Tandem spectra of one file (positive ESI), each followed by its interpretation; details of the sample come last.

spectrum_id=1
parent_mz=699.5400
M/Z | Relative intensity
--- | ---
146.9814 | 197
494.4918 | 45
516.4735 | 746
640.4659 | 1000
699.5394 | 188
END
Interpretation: Ion C37H77N2NaO6P+, likely [M+Na]+ of C37H77N2O6P; structure open. Confidence 0.96. RT 49.0 min.
Peak assignments: 146.9814: C2H5NaO4P+; 494.4918: C32H64NO2+; 640.4659: C34H68NNaO6P+ (C3H9N lost); 699.5394: C37H77N2NaO6P+ precursor

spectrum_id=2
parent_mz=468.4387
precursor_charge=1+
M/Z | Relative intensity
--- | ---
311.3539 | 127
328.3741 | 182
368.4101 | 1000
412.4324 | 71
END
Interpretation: The ion is C29H58NO3+. This scan alone may not settle the call. RT 52.6 min.

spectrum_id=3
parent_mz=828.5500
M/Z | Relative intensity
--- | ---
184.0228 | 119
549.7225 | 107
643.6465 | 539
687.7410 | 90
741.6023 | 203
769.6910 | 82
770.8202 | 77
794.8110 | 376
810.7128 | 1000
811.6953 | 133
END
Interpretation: Best ion formula, uncertain: C48H79NO8P+. Much of the strong signal is not assigned to this ion. RT 45.8 min.

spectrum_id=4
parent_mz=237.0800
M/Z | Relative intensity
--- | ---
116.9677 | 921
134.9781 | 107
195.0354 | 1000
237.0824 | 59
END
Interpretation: Likely calcium adduct ion: CaC8H21O3S+. Confidence 0.93. RT 52.6 min.

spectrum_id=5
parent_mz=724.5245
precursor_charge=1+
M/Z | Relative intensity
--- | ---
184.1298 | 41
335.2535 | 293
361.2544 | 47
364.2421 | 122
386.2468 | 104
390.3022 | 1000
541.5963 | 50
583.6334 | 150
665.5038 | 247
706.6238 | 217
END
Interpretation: Best ion formula, uncertain: C41H75NO7P+. Class: Glycerophospholipids. Confidence 0.79. RT 45.1 min.
Peak assignments: 386.2468: C27H32NO+

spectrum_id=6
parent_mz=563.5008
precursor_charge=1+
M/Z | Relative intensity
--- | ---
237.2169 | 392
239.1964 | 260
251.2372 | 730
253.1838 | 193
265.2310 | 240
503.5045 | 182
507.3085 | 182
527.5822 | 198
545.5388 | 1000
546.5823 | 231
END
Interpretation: Best ion formula, uncertain: C36H67O4+. RT 48.8 min.

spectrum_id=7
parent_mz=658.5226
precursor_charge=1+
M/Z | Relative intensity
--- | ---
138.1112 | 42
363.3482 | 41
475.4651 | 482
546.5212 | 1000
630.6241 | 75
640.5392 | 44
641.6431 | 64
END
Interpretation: Likely inorganic or metal-containing ion. Confidence 0.65. RT 42.8 min.

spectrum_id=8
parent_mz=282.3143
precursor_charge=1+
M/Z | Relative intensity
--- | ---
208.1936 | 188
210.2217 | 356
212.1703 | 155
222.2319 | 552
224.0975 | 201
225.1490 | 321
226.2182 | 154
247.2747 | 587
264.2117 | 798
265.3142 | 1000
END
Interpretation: Best ion formula, uncertain: C19H40N+. Much of the strong signal is not assigned to this ion. RT 48.8 min.

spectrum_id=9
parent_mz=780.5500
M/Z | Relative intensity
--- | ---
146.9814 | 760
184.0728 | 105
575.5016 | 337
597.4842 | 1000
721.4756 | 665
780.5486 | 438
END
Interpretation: Ion C42H80NNaO8P+, likely [M+Na]+ of C42H80NO8P; structure open. Class: Glycerophospholipids. Confidence 0.83. RT 53.5 min.
Peak assignments: 146.9814: C2H5NaO4P+; 721.4756: C39H71NaO8P+ (C3H9N lost); 780.5486: C42H80NNaO8P+ precursor

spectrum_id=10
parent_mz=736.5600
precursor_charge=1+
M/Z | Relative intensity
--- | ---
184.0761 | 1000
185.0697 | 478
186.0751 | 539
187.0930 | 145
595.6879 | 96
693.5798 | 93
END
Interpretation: Best ion formula, uncertain: C43H79NO6P+. RT 52.9 min.

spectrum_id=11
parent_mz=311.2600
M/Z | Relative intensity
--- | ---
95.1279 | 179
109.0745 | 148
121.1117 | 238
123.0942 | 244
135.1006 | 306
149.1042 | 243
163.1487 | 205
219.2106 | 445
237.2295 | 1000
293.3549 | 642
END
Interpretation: No confident formula. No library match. RT 44.7 min.

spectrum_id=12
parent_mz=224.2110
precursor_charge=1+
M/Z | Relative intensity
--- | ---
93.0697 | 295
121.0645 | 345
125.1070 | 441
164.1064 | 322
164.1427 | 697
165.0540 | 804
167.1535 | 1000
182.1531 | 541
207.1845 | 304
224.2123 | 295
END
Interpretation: Best ion formula, uncertain: C13H26N3+. This spectrum alone may not be enough to confirm it. Confidence 0.79. RT 40.9 min.
Peak assignments: 93.0697: C7H9+; 125.1070: C7H13N2+ (C6H13N lost); 164.1427: C11H18N+ (C2H8N2 lost); 167.1535: C10H19N2+ (C3H7N lost); 207.1845: C13H23N2+ (NH3 lost); 224.2123: C13H26N3+ precursor

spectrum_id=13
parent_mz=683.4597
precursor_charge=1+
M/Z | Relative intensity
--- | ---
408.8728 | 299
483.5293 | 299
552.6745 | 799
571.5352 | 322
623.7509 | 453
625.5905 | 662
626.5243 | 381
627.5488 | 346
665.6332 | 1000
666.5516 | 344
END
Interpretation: The ion is C40H63N2O7+. Another ion of the same compound would help confirm this. Much of the strong signal is not assigned to this ion. RT 45.8 min.

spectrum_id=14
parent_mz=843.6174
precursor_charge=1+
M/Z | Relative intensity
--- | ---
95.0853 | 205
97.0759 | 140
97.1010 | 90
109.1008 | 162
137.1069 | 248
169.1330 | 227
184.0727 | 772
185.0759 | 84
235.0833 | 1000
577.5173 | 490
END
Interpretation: By mass alone: 137.1069 C8H13N2+, 109.1008 C8H13+, 97.1010 C7H13+, 97.0759 C5H9N2+, 95.0853 C7H11+. No confident formula. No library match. RT 53.3 min.

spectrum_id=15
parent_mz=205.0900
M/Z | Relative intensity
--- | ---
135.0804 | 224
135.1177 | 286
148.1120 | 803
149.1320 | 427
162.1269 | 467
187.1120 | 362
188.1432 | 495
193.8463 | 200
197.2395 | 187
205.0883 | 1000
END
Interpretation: No confident formula. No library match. RT 50.2 min.

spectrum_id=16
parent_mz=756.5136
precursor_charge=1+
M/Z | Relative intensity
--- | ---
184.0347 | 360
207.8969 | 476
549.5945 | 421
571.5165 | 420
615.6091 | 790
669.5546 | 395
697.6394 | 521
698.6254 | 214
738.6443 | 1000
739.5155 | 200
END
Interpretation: Best ion formula, uncertain: C41H75NO9P+. Much of the strong signal is not assigned to this ion. RT 46.3 min.

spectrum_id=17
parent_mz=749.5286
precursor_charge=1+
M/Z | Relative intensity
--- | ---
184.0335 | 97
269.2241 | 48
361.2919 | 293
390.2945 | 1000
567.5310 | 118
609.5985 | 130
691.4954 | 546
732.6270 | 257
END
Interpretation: Best ion formula, uncertain: C40H78O10P+. RT 49.0 min.
Peak assignments: 269.2241: C20H29+; 361.2919: C20H41O5+; 567.5310: C36H71O4+

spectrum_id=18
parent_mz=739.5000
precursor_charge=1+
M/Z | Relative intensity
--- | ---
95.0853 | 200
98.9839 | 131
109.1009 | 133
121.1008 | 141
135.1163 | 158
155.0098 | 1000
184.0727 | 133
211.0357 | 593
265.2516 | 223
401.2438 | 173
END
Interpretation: By mass alone: 135.1163 C10H15+, 121.1008 C9H13+, 109.1009 C8H13+, 95.0853 C7H11+. Ranked ion formulas (unconfirmed): C40H72N2O8P+ (100% of fragment height). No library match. RT 50.4 min.

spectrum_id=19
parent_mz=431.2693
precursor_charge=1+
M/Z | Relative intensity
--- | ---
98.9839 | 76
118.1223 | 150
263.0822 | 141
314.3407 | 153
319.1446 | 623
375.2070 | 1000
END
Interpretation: Precursor loses C4H8 to 375.2070. By mass alone: 118.1223 C6H16NO+. No confident formula. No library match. RT 42.8 min.

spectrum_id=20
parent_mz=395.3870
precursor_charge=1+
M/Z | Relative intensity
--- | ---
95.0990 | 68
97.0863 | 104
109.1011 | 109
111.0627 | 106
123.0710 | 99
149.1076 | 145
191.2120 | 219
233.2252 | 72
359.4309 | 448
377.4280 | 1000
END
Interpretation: The ion is C26H51O2+. This scan alone may not settle the call. Much of the strong signal is not assigned to this ion. RT 46.3 min.

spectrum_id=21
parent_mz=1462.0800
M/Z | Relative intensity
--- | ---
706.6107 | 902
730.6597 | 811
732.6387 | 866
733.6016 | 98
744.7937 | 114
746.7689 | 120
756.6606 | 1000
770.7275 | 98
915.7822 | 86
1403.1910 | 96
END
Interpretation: Best ion formula, uncertain: C78H156N2NaO16P2+. Another ion of the same compound would help confirm this. Much of the strong signal is not assigned to this ion. RT 52.9 min.

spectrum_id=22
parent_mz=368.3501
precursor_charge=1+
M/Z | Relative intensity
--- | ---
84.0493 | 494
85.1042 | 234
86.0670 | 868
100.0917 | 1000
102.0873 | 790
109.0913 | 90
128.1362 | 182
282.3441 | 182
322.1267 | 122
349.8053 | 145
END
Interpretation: The ion is C23H46NO2+. This scan alone may not settle the call. RT 52.5 min.

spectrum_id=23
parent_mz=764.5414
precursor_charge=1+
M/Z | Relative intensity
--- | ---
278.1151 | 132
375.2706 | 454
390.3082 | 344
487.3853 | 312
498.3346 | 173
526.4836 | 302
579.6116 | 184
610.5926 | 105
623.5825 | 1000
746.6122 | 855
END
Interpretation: Best ion formula, uncertain: C40H79NO10P+. RT 48.0 min.

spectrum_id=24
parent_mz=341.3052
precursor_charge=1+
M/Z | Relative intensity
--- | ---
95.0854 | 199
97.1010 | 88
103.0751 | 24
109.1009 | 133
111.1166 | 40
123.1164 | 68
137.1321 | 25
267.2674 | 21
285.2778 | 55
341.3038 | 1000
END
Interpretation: Likely the lipid MG 18:0 (C21H42O4, [M+H-H2O]+). Confidence 0.83. RT 54.2 min.
Peak assignments: 95.0854: C7H11+; 97.1010: C7H13+; 103.0751: C5H11O2+; 109.1009: C8H13+; 111.1166: C8H15+; 123.1164: C9H15+; 137.1321: C10H17+; 267.2674: C18H35O+ (C3H6O2 lost); 285.2778: C18H37O2+ (C3H4O lost); 341.3038: C21H41O3+ precursor

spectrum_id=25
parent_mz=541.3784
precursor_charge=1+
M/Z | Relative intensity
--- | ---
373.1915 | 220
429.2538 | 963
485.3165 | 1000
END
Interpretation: Best ion formula, uncertain: C34H54O3P+. Confidence 0.52. RT 49.7 min.
Peak assignments: 373.1915: C22H30O3P+; 429.2538: C26H38O3P+; 485.3165: C30H46O3P+ (C4H8 lost)

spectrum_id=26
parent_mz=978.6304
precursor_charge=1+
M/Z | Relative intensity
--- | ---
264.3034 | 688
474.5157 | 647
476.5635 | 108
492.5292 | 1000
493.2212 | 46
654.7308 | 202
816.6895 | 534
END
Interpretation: The ion is C50H92NO17+. This scan alone may not settle the call. RT 45.1 min.

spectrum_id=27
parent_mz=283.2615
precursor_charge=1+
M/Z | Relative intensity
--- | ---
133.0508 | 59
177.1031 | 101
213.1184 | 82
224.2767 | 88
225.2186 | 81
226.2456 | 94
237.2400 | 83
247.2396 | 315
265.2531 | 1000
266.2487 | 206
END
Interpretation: Ion C18H35O2+, likely [M+H]+ of C18H34O2; structure open. Confidence 0.81. RT 46.9 min.
Peak assignments: 265.2531: C18H33O+ (H2O lost)

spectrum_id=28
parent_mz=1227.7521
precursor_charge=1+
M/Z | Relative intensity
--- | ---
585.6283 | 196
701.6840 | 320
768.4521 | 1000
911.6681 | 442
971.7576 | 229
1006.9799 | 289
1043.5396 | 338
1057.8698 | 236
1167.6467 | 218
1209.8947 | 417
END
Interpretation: Tentatively CCCCCCCCCCCCCC=CC(O)C(COC1OC(CO)C(OC2OC(CO)C(OC3OC(CO)C(O)C(O)C3NC(C)=O)C(OC3OC(CO)C(O)C(O)C3O)C2O)C(O)C1O)NC(=O)CCCCCCCCCCCCCCC or a related isomer (C60H110N2O23, [M+H]+). Class: Sphingolipids. Another ion of the same compound would help confirm this. Confidence 0.52. RT 49.2 min.
Peak assignments: 768.4521: C33H70NO18+; 1043.5396: C47H83N2O23+

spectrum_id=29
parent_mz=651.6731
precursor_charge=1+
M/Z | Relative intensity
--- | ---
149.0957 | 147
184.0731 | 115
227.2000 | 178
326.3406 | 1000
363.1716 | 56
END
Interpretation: Possibly a dimer of the ion at 326.3406. By mass alone: 149.0957 C10H13O+. Ranked ion formulas (unconfirmed): C42H87N2O2+ (53% of fragment height). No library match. RT 46.8 min.

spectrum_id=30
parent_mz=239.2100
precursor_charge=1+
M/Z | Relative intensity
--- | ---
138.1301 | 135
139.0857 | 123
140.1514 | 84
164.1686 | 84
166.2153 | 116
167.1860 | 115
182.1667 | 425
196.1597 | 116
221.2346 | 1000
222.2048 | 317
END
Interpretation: The ion is C14H27N2O+. This scan alone may not settle the call. Much of the strong signal is not assigned to this ion. RT 49.0 min.

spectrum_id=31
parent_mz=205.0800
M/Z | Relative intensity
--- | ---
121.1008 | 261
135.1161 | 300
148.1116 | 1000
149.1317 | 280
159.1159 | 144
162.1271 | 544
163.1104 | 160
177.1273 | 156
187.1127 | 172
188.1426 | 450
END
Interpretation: No confident formula. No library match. RT 52.7 min.

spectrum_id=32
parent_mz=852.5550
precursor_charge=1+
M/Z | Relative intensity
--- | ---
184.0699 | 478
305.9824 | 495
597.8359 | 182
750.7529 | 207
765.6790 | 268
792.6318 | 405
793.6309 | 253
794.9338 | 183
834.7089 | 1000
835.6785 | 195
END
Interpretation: Best ion formula, uncertain: C43H83NO13P+. Much of the strong signal is not assigned to this ion. RT 50.2 min.

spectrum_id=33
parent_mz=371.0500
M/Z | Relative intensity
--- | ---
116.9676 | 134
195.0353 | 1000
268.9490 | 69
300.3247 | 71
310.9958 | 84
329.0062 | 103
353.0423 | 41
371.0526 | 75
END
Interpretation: Ranked ion formulas (unconfirmed): C15H16O9P+ (59% of fragment height). The first would be C15H15O9P as [M+H]+. Assuming C15H16O9P+: peaks explained: 353.0423 C15H14O8P+, 329.0062 C12H10O9P+, 310.9958 C12H8O8P+. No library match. RT 42.5 min.

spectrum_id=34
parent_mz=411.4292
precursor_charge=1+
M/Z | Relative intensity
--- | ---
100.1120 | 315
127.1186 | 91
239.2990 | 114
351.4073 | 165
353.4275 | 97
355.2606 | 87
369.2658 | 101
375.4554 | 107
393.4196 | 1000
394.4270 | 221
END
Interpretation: Best ion formula, uncertain: C26H55N2O+. Confidence 0.61. RT 41.4 min.
Peak assignments: 100.1120: C6H14N+; 393.4196: C26H53N2+ (H2O lost)

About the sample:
Sample origin: Homo sapiens
Mass spectrometer: LTQ Orbitrap Velos
Sample metadata: time: 24 h; treatment: icMERS-CoV infection; material: primary human airway epithelial cells; method: lipidomics LC-MS/MS positive mode, HSS T3 column, LTQ Orbitrap Velos
Title: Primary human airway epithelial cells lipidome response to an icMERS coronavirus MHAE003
